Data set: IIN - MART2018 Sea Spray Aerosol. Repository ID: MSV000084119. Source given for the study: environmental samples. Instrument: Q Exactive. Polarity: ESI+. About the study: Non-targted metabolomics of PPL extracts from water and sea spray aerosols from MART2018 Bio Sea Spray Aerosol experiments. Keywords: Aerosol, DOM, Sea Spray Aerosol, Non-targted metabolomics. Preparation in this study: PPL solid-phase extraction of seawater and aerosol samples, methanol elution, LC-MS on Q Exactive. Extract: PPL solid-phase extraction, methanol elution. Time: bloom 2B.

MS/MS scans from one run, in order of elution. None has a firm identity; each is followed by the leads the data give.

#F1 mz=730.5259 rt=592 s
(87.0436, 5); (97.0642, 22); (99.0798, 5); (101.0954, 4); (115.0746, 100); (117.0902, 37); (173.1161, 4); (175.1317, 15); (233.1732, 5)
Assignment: Likely formula C36H72O13 ([M+NH4]+, ion C36H76NO13+). (p = 0.77).
Assigned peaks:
  233.1732: C12H25O4+
  175.1317: C9H19O3+
  173.1161: C9H17O3+
  117.0902: C6H13O2+
  115.0746: C6H11O2+
  101.0954: C6H13O+
  99.0798: C6H11O+
  97.0642: C6H9O+
  87.0436: C4H7O2+
Chance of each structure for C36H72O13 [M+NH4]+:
  CC(O)COC(C)COC(C)COC(C)COC(C)COC(C)COC(C)COC(C)COC(C)COC(C)COC(C)COCC1CO1 (in silico), p=11%
  none of these, p=89%

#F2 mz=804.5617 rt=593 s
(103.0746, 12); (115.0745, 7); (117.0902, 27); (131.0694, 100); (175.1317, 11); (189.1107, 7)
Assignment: Likely formula C39H78O15 ([M+NH4]+, ion C39H82NO15+). (p = 0.77).
Assigned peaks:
  189.1107: C9H17O4+
  175.1317: C9H19O3+
  131.0694: C6H11O3+
  117.0902: C6H13O2+
  115.0745: C6H11O2+
  103.0746: C5H11O2+
Chance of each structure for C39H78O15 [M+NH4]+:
  CC(O)COC(C)COC(C)COC(C)COC(C)COC(C)COC(C)COC(C)COC(C)COC(C)COC(C)COC(C)COC(C)C(=O)O (in silico), p=7%
  CC(O)COC(C)COC(C)COC(C)COC(C)COC(C)COC(C)COC(C)COC(C)COC(C)COC(C)COC(C)COCCC(=O)O, p=6%
  none of these, p=87%

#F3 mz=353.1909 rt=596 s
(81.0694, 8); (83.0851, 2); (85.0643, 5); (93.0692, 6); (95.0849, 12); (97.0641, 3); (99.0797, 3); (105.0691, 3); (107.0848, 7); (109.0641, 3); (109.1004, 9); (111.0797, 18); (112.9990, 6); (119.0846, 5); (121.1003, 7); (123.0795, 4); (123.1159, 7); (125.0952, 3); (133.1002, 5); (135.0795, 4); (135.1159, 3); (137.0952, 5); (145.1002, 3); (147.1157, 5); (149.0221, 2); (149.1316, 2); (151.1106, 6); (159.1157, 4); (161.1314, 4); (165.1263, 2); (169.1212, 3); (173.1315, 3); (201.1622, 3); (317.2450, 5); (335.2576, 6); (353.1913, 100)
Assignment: Likely formula C17H30O6 ([M+Na]+, ion C17H30NaO6+). Another ion of the same compound would help confirm this. (p = 0.78).
Assigned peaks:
  353.1913: C17H30NaO6+ precursor
  201.1622: C15H21+
  173.1315: C13H17+
  169.1212: C10H17O2+
  165.1263: C11H17O+
  161.1314: C12H17+
  159.1157: C12H15+
  151.1106: C10H15O+
  149.1316: C11H17+
  149.0221: C8H5O3+
  147.1157: C11H15+
  145.1002: C11H13+
  137.0952: C9H13O+
  135.1159: C10H15+
  135.0795: C9H11O+
  133.1002: C10H13+
  125.0952: C8H13O+
  123.1159: C9H15+
  123.0795: C8H11O+
  121.1003: C9H13+
  119.0846: C9H11+
  111.0797: C7H11O+
  109.1004: C8H13+
  109.0641: C7H9O+
  107.0848: C8H11+
  105.0691: C8H9+
  99.0797: C6H11O+
  97.0641: C6H9O+
  95.0849: C7H11+
  93.0692: C7H9+
  85.0643: C5H9O+
  83.0851: C6H11+
  81.0694: C6H9+

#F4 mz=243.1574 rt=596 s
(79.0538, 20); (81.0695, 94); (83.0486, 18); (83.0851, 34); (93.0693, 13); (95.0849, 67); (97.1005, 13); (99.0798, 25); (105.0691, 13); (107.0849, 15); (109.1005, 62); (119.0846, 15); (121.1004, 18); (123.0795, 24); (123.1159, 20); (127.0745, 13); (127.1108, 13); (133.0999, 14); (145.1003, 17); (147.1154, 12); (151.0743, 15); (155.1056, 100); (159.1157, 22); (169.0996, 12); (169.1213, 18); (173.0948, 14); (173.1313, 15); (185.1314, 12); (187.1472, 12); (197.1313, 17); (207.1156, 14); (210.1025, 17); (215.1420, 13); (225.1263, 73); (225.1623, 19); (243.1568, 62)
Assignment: Likely formula C13H22O4 ([M+H]+, ion C13H23O4+). (p = 0.85).
Assigned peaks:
  243.1568: C13H23O4+ precursor
  173.0948: C12H13O+ (CH10O3 lost)
  169.1213: C10H17O2+ (C3H6O2 lost)
  159.1157: C12H15+ (CH8O4 lost)
  155.1056: C9H15O2+ (C4H8O2 lost)
  147.1154: C11H15+ (C2H8O4 lost)
  145.1003: C11H13+ (C2H10O4 lost)
  133.0999: C10H13+
  127.1108: C8H15O+
  127.0745: C7H11O2+
  123.1159: C9H15+
  123.0795: C8H11O+
  121.1004: C9H13+
  119.0846: C9H11+
  109.1005: C8H13+
  107.0849: C8H11+
  105.0691: C8H9+
  99.0798: C6H11O+
  97.1005: C7H13+
  95.0849: C7H11+
  93.0693: C7H9+
  83.0851: C6H11+
  83.0486: C5H7O+
  81.0695: C6H9+
  79.0538: C6H7+

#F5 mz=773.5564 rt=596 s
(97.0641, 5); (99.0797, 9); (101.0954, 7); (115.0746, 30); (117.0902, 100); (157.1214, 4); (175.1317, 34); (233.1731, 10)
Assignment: [M+H]+ of C39H80O14; best candidate, uncertain: CC(O)COC(C)COC(C)COC(C)COC(C)COC(C)COC(C)COC(C)COC(C)COC(C)COC(C)COC(C)COC(C)CO. Likely class: Organooxygen compounds. (p = 0.65).
Assigned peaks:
  233.1731: C12H25O4+
  175.1317: C9H19O3+
  157.1214: C9H17O2+
  117.0902: C6H13O2+
  115.0746: C6H11O2+
  101.0954: C6H13O+
  99.0797: C6H11O+
  97.0641: C6H9O+
Chance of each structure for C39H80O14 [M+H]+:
  CC(O)COC(C)COC(C)COC(C)COC(C)COC(C)COC(C)COC(C)COC(C)COC(C)COC(C)COC(C)COC(C)CO, p=65%
  none of these, p=35%

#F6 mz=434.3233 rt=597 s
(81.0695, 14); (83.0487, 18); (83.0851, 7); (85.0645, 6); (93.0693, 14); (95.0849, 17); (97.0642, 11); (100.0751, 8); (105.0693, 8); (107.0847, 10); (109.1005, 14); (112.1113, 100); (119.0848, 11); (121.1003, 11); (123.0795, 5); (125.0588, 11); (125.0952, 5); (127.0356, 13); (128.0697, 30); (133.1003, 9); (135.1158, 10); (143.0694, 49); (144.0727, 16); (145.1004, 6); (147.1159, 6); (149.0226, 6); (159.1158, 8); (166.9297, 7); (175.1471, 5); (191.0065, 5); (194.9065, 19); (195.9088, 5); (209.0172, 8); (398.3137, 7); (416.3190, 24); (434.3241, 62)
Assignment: Tentative formulas, best first: C26H44NO4+ (score 0.56, explains 80%). If C26H44NO4+: peaks explained: 175.1471 C13H19+, 159.1158 C12H15+, 149.0226 C8H5O3+, 147.1159 C11H15+, 145.1004 C11H13+, 143.0694 C7H11O3+, 135.1158 C10H15+, 133.1003 C10H13+, 128.0697 C6H10NO2+, 125.0952 C8H13O+, 125.0588 C7H9O2+, 123.0795 C8H11O+, 121.1003 C9H13+, 119.0848 C9H11+, 112.1113 C7H14N+, 109.1005 C8H13+, 107.0847 C8H11+, 105.0693 C8H9+, 100.0751 C5H10NO+, 97.0642 C6H9O+, 95.0849 C7H11+, 93.0693 C7H9+, 85.0645 C5H9O+, 83.0851 C6H11+, 83.0487 C5H7O+, 81.0695 C6H9+. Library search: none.

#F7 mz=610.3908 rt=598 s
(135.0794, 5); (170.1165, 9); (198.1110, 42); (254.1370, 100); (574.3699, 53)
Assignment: Mass differences fit 2 H2O to 574.3699. Tentative formulas, best first: C33H56NO9+ (score 0.81, explains 100%). If C33H56NO9+: assigned ions: 574.3699 C33H52NO7+, 254.1370 C13H20NO4+, 198.1110 C10H16NO3+, 170.1165 C9H16NO2+, 135.0794 C9H11O+. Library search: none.

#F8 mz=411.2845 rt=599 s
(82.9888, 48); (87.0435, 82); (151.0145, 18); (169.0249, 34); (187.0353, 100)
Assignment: Tentative formulas, best first: C20H44O6P+ (score 0.64, explains 97%); C25H40NaO3+ (score 0.12, explains 97%). Top candidate: [M+H]+ of C20H43O6P. If C20H44O6P+: assigned ions: 187.0353 C4H12O6P+, 169.0249 C4H10O5P+, 151.0145 C4H8O4P+, 87.0435 C4H7O2+, 82.9888 H4O3P+. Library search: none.

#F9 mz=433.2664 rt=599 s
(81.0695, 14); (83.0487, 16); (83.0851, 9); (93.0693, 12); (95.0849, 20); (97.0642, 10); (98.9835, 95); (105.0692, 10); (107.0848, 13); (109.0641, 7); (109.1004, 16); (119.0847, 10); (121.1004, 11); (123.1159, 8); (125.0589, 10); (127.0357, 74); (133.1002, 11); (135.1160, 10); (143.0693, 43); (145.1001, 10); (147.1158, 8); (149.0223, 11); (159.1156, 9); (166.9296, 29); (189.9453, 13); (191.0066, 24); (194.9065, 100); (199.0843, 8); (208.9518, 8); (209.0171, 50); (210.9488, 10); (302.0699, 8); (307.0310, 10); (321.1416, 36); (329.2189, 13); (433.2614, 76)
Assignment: Low-mass fragments fit 159.1156 C12H15+, 147.1158 C11H15+, 145.1001 C11H13+, 143.0693 C7H11O3+, 135.1160 C10H15+, 133.1002 C10H13+, 125.0589 C7H9O2+, 123.1159 C9H15+, 121.1004 C9H13+, 119.0847 C9H11+, 109.1004 C8H13+, 109.0641 C7H9O+, 107.0848 C8H11+, 105.0692 C8H9+, 97.0642 C6H9O+, 95.0849 C7H11+, 93.0693 C7H9+, 83.0851 C6H11+, 83.0487 C5H7O+, 81.0695 C6H9+. No formula scored well. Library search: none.

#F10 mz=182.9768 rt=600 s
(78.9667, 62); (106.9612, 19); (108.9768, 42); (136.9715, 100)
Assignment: [M+H]+ of C4H6O4S2; best candidate, uncertain: 2-(carboxymethyldisulfanyl)acetic acid, O=C(O)CSSCC(=O)O. Likely class: Carboxylic acids and derivatives. (p = 0.56).
Assigned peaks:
  136.9715: C3H5O2S2+ (CH2O2 lost)
  108.9768: C2H5OS2+ (C2H2O3 lost)
  106.9612: C2H3OS2+ (C2H4O3 lost)
  78.9667: CH3S2+
Chance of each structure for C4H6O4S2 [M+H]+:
  2-(carboxymethyldisulfanyl)acetic acid, O=C(O)CSSCC(=O)O, p=56%
  (2-sulfanylacetyl)sulfanyl 2-hydroxyacetate, O=C(CO)OSC(=O)CS, p=3%
  none of these, p=41%

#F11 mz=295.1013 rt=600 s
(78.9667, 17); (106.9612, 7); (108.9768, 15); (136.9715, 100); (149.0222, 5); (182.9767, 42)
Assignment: Likely formula C12H22O4S2 ([M+H]+, ion C12H23O4S2+). Likely class: Carboxylic acids and derivatives. (p = 0.79).
Assigned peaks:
  182.9767: C4H7O4S2+
  136.9715: C3H5O2S2+
  108.9768: C2H5OS2+
  106.9612: C2H3OS2+
  78.9667: CH3S2+

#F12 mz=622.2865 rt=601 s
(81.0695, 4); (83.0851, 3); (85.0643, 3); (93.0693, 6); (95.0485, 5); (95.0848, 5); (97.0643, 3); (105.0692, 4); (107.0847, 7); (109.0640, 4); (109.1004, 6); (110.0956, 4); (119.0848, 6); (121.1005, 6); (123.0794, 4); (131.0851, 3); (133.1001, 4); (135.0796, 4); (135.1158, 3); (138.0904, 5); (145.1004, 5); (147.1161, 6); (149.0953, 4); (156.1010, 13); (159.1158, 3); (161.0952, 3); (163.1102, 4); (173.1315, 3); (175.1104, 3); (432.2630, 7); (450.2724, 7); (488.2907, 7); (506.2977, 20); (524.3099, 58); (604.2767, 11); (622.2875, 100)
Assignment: Mass differences fit H2O to 604.2767, H3PO4 to 524.3099. Low-mass fragments fit 163.1102 C11H15O+, 159.1158 C12H15+, 156.1010 C8H14NO2+, 149.0953 C10H13O+, 147.1161 C11H15+, 145.1004 C11H13+, 138.0904 C8H12NO+, 135.1158 C10H15+, 135.0796 C9H11O+, 133.1001 C10H13+, 131.0851 C10H11+, 123.0794 C8H11O+, 121.1005 C9H13+, 119.0848 C9H11+, 110.0956 C7H12N+, 109.1004 C8H13+, 109.0640 C7H9O+, 107.0847 C8H11+, 105.0692 C8H9+, 95.0848 C7H11+, 95.0485 C6H7O+, 93.0693 C7H9+, 83.0851 C6H11+, 81.0695 C6H9+. No formula scored well. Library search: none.

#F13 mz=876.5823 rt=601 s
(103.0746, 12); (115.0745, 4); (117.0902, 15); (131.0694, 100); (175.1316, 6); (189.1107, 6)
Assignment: Low-mass fragments fit 131.0694 C6H11O3+, 117.0902 C6H13O2+, 103.0746 C5H11O2+. No formula scored well. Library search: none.

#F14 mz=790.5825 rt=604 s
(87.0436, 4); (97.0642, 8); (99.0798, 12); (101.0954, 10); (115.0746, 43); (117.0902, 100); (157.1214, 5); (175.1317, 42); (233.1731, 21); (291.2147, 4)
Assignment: [M+NH4]+ of C39H80O14, probably CC(O)COC(C)COC(C)COC(C)COC(C)COC(C)COC(C)COC(C)COC(C)COC(C)COC(C)COC(C)COC(C)CO. Likely class: Organooxygen compounds. (p = 0.76).
Assigned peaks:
  291.2147: C15H31O5+
  233.1731: C12H25O4+
  175.1317: C9H19O3+
  157.1214: C9H17O2+
  117.0902: C6H13O2+
  115.0746: C6H11O2+
  101.0954: C6H13O+
  99.0798: C6H11O+
  97.0642: C6H9O+
  87.0436: C4H7O2+
Chance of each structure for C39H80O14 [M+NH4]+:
  CC(O)COC(C)COC(C)COC(C)COC(C)COC(C)COC(C)COC(C)COC(C)COC(C)COC(C)COC(C)COC(C)CO, p=76%
  none of these, p=24%

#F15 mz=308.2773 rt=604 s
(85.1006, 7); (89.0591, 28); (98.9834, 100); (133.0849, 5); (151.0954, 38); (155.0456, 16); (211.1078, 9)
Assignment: Likely formula C16H34O4 ([M+NH4]+, ion C16H38NO4+). Some main peaks are unassigned, so the spectrum may be mixed.

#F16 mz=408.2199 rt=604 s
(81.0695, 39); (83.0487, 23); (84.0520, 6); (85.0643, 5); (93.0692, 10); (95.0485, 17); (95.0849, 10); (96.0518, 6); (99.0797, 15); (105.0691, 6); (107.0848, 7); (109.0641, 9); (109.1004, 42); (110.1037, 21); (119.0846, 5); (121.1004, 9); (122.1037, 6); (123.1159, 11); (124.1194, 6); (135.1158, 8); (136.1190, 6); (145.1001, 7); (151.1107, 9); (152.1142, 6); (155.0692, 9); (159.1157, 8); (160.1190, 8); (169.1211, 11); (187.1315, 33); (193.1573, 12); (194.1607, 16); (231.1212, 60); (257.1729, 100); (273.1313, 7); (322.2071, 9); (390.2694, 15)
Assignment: Tentative formulas, best first: C18H34NO9+ (score 0.57, explains 86%). Top candidate: [M+NH4]+ of C18H30O9. If C18H34NO9+: assigned ions: 273.1313 C13H21O6+, 257.1729 C14H25O4+, 231.1212 C11H19O5+, 193.1573 C13H21O+, 187.1315 C10H19O3+, 169.1211 C10H17O2+, 159.1157 C12H15+, 155.0692 C8H11O3+, 151.1107 C10H15O+, 145.1001 C11H13+, 135.1158 C10H15+, 123.1159 C9H15+, 121.1004 C9H13+, 119.0846 C9H11+, 109.1004 C8H13+, 109.0641 C7H9O+, 107.0848 C8H11+, 105.0691 C8H9+, 99.0797 C6H11O+, 95.0849 C7H11+, 95.0485 C6H7O+, 93.0692 C7H9+, 85.0643 C5H9O+, 83.0487 C5H7O+, 81.0695 C6H9+. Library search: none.
